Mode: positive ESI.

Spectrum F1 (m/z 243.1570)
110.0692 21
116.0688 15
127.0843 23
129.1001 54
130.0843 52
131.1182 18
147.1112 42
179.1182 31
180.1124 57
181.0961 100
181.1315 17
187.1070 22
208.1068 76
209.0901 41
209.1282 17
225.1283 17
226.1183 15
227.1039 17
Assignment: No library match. Formula: undetermined. Elutes at 1.2 min.

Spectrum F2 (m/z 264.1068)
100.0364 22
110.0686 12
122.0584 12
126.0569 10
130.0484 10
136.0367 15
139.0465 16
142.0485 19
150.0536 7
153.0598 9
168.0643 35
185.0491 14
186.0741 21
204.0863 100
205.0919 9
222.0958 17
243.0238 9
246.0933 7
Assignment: Ion C10H18NO7+, likely [M+H]+ of C10H17NO7; structure open. A better scan would help confirm this. Confidence 0.81. Elutes at 1.4 min.

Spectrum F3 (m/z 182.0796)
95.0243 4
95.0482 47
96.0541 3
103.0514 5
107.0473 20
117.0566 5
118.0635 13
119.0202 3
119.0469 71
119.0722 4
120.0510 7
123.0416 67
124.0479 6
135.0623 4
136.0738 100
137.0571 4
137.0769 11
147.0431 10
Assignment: Ion formula probably C9H12NO3+. Another ion of the same compound would help confirm this. Elutes at 1.4 min.

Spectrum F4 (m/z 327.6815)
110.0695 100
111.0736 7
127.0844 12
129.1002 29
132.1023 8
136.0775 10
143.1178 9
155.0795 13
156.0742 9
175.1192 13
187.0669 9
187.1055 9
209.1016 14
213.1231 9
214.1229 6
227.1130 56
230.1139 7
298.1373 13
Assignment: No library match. Formula: undetermined. Elutes at 1.6 min.

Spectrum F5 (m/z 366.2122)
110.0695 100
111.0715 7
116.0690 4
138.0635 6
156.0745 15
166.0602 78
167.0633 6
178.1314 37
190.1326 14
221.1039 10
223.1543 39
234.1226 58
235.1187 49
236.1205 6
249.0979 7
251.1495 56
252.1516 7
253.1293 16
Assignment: Peaks explained: 251.1495 C12H19N4O2+, 234.1226 C12H16N3O2+, 166.0602 C7H8N3O2+. Ion C17H28N5O4+, likely [M+H]+ of C17H27N5O4; structure open. Confidence 0.99. Elutes at 1.7 min.
Possible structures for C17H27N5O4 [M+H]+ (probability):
CC(C)CC(N)C(=O)NC(Cc1cnc[nH]1)C(=O)N1CCCC1C(=O)O (47%)
CCC(C)C(N)C(=O)NC(Cc1cnc[nH]1)C(=O)N1CCCC1C(=O)O (11%)
other (42%)

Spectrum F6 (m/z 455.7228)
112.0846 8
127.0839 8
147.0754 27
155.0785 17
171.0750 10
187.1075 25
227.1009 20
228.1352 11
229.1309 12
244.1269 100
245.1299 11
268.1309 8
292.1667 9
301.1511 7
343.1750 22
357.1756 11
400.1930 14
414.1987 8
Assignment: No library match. Formula: undetermined. By mass alone: 147.0754 C5H11N2O3+. Elutes at 1.7 min.

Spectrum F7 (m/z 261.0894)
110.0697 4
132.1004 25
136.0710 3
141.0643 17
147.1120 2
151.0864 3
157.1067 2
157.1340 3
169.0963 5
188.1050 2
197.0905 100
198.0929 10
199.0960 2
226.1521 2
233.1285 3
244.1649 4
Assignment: Ion formula probably C10H17N2O4S+. The call may need more than this one scan. Confidence 0.66. Elutes at 1.7 min.

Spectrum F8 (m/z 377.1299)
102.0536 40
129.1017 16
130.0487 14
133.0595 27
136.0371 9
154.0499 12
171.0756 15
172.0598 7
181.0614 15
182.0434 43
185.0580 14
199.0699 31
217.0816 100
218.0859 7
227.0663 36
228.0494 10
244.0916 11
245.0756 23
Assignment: Assigned ions: 227.0663 C9H11N2O5+, 217.0816 C8H13N2O5+, 182.0434 C8H8NO4+. Tentatively Asp-Glu-Asn, NC(=O)CC(NC(=O)C(CCC(=O)O)NC(=O)C(N)CC(=O)O)C(=O)O or a related isomer (C13H20N4O9, [M+H]+). Confidence 0.63. Elutes at 1.7 min.
Possible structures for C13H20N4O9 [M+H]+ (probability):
Asp-Glu-Asn, NC(=O)CC(NC(=O)C(CCC(=O)O)NC(=O)C(N)CC(=O)O)C(=O)O (63%)
other (37%)

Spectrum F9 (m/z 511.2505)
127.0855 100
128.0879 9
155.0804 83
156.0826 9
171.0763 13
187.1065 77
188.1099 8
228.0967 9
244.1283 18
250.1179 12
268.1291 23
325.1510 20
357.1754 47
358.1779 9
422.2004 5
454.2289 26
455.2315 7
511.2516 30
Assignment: Main product ions: 357.1754 C15H25N4O6+, 187.1065 C8H15N2O3+, 155.0804 C7H11N2O2+, 127.0855 C6H11N2O+. Tentatively CC(NC(=O)C1CCCN1C(=O)CNC(=O)C1CC(O)CN1C(=O)C1CCCN1C(=O)CN)C(=O)O or a related isomer (C22H34N6O8, [M+H]+). Confidence 0.57. Elutes at 1.8 min.
Possible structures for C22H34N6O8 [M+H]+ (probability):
CC(NC(=O)C1CCCN1C(=O)CNC(=O)C1CC(O)CN1C(=O)C1CCCN1C(=O)CN)C(=O)O (57%)
other (43%)

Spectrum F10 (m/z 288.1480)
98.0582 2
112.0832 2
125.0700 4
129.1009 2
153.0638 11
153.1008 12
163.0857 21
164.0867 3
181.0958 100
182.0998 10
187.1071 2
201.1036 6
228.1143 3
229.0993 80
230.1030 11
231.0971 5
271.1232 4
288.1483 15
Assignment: Fragment formulas: 229.0993 C10H17N2O2S+, 181.0958 C9H13N2O2+, 163.0857 C9H11N2O+. Ion C11H22N5O2S+, likely [M+H]+ of C11H21N5O2S; structure open. Confidence 0.90. Elutes at 1.9 min.
Possible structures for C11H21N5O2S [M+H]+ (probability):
CSCCC1NC(=O)C(CCCNC(=N)N)NC1=O (in silico) (20%)
other (80%)

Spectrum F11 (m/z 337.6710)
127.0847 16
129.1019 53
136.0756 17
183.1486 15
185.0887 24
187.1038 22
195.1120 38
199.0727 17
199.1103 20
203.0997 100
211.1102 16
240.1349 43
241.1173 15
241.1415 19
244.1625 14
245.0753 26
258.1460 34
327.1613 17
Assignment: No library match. Formula: undetermined. By mass alone: 136.0756 C8H10NO+. Elutes at 1.9 min.

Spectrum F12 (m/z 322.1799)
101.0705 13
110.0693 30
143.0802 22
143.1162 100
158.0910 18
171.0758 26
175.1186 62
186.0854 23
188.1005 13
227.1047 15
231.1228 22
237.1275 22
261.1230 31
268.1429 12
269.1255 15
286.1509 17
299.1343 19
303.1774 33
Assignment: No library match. Formula: undetermined. By mass alone: 143.0802 C6H11N2O2+, 101.0705 C4H9N2O+. Elutes at 1.9 min.

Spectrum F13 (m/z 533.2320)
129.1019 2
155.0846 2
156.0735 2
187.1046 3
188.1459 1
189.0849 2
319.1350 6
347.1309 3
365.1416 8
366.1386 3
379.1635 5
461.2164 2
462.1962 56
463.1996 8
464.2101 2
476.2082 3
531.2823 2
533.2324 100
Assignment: Assigned ions: 476.2082 C20H31N5NaO7+, 379.1635 C20H24N2NaO4+, 187.1046 C6H16N2NaO3+. Likely CC(NC(=O)C1CCCN1C(=O)CNC(=O)C1CC(O)CN1C(=O)C1CCCN1C(=O)CN)C(=O)O or a close isomer (C22H34N6O8, [M+Na]+). Confidence 0.71. Elutes at 1.9 min.
Possible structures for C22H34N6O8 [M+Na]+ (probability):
CC(NC(=O)C1CCCN1C(=O)CNC(=O)C1CC(O)CN1C(=O)C1CCCN1C(=O)CN)C(=O)O (71%)
other (29%)

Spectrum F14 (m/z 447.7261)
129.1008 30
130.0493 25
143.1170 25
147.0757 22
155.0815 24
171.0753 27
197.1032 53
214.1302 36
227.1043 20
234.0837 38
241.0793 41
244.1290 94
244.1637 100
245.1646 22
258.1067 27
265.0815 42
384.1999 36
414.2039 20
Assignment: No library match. Formula: undetermined. By mass alone: 171.0753 C7H11N2O3+, 147.0757 C5H11N2O3+, 130.0493 C5H8NO3+. Elutes at 1.9 min.

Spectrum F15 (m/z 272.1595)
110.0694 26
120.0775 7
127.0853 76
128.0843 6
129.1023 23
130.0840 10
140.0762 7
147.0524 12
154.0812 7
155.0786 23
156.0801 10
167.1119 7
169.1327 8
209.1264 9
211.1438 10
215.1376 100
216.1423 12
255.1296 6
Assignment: Fragments: 215.1376 C10H19N2O3+, 129.1023 C6H13N2O+, 127.0853 C6H11N2O+. Tentatively Gly-Pro-Val, CC(C)C(NC(=O)C1CCCN1C(=O)CN)C(=O)O or a related isomer (C12H21N3O4, [M+H]+). Confidence 0.65. Elutes at 1.9 min.
Possible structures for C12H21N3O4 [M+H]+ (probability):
Gly-Pro-Val, CC(C)C(NC(=O)C1CCCN1C(=O)CN)C(=O)O (65%)
other (35%)

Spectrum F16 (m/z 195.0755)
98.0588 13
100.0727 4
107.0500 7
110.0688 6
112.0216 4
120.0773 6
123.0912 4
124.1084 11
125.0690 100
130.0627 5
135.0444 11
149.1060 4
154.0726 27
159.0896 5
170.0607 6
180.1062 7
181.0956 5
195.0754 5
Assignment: Ion formula C9H11N2O3+; adduct and structure open. A better scan would help confirm this. Some main peaks are unassigned, so the spectrum may be mixed. Elutes at 1.9 min.

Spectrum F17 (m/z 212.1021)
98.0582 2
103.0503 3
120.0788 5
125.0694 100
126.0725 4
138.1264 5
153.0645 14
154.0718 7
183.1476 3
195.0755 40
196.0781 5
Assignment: Ion formula probably C9H14N3O3+. Another ion of the same compound would help confirm this. Some main peaks are unassigned, so the spectrum may be mixed. Elutes at 2.0 min.

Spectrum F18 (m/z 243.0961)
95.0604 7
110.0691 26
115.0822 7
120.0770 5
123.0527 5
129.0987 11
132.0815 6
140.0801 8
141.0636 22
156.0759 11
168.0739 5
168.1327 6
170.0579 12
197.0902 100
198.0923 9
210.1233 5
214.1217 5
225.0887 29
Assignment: Peaks explained: 197.0902 C9H13N2O3+, 95.0604 C5H7N2+. Ion formula probably C10H15N2O5+. Elutes at 2.0 min.

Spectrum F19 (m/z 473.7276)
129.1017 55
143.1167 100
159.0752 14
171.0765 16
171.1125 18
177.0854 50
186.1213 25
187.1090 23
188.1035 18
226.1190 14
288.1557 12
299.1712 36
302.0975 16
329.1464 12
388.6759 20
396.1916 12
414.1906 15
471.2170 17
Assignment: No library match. Formula: undetermined. By mass alone: 159.0752 C6H11N2O3+. Elutes at 2.0 min.

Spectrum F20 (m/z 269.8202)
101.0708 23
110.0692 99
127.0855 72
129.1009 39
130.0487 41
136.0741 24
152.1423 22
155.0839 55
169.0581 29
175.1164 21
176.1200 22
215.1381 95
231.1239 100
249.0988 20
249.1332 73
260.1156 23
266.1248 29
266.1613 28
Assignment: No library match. Formula: undetermined. Elutes at 2.0 min.

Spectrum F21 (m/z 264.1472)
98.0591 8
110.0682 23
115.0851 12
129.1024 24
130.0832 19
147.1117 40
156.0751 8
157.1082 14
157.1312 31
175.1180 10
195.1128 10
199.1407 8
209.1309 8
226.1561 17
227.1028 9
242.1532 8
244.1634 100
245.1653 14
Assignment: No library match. Formula: undetermined. By mass alone: 147.1117 C6H15N2O2+, 129.1024 C6H13N2O+. Elutes at 2.0 min.

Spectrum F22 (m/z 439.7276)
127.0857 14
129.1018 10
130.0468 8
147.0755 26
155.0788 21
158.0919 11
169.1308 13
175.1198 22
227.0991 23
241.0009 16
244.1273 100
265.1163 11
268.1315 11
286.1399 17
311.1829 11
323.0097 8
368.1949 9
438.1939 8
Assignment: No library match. Formula: undetermined. By mass alone: 147.0755 C5H11N2O3+. Elutes at 2.0 min.

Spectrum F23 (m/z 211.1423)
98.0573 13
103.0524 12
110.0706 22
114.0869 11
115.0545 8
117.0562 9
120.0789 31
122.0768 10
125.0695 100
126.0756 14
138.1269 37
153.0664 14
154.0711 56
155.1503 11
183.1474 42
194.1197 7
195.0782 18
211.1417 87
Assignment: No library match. Formula: undetermined. Mass differences fit CO to 183.1474, C3H9NO2 to 120.0789. By mass alone: 138.1269 C9H16N+. Elutes at 2.1 min.

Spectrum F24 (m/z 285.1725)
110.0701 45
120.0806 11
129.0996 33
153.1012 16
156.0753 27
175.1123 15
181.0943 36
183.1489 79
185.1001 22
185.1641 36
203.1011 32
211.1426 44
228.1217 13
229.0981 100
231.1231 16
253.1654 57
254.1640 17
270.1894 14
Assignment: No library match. Formula: undetermined. By mass alone: 120.0806 C8H10N+, 110.0701 C5H8N3+. Elutes at 2.1 min.

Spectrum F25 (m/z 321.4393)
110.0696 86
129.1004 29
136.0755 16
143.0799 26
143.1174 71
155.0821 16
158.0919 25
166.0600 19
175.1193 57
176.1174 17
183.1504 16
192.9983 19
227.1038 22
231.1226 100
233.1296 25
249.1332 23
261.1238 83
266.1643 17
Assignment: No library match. Formula: undetermined. Elutes at 2.1 min.

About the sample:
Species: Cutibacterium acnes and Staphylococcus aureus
Instrument: maXis
Preparation in this study: Supernatant adsorbed on XAD16 resin (4 h shaking), eluted with methanol, freeze-dried, resuspended; UPLC C18 (Kinetex 50x2.1 mm), maXis Q-TOF, ESI positive.
Setting: anaerobic culture
Medium: BHI liquid medium
Method: C18 reversed phase, ESI positive, maXis Q-TOF
Treatment: coculture
Strain: KPA171202 and JE2
Material: culture supernatant XAD16 extract
Project: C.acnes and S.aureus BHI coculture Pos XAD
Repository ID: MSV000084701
